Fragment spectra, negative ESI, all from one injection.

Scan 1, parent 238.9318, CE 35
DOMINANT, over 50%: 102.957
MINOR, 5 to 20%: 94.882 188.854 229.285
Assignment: Reads as inorganic or metal-containing ion. Retention time: 8.0 min.

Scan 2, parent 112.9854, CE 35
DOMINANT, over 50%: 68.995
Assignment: Tentatively Trifluoroacetic acid, O=C(O)C(F)(F)F (C2HF3O2, [M-H]-). Retention time: 8.1 min.
Chance of each structure for C2HF3O2 [M-H]-: 57% Trifluoroacetic acid, O=C(O)C(F)(F)F | 43% other
Assigned peaks: 68.995 CF3- (CO2 lost)

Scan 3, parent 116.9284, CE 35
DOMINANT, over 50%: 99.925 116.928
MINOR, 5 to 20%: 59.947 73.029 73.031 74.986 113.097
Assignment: Reads as inorganic or metal-containing ion. Retention time: 8.1 min.

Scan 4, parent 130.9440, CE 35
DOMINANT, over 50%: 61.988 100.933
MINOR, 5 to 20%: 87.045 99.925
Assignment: Reads as inorganic or metal-containing ion. Retention time: 8.1 min.

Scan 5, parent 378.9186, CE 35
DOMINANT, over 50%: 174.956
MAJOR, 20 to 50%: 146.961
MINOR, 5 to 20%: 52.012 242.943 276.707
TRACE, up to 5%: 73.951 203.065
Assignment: Reads as inorganic or metal-containing ion. Retention time: 8.1 min.

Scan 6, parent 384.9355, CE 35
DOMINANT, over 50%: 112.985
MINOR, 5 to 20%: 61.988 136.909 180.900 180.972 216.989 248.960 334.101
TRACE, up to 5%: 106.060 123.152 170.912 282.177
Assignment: Reads as salt cluster ion (C6O6F9Na2-). Retention time: 8.1 min.

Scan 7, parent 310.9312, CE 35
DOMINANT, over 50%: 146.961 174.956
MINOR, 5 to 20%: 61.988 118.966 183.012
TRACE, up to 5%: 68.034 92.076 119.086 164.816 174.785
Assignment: Reads as inorganic or metal-containing ion. Retention time: 8.1 min.

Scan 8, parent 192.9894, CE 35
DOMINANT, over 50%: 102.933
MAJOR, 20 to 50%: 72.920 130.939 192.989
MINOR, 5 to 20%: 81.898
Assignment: Reads as inorganic or metal-containing ion. The spectrum may be mixed. Retention time: 8.1 min.

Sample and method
Species: Vibrio cholerae
MS platform: Thermo Fusion Orbitrap
Method: rp neg
Material: bacterial cells
Strain: N16961 background
Run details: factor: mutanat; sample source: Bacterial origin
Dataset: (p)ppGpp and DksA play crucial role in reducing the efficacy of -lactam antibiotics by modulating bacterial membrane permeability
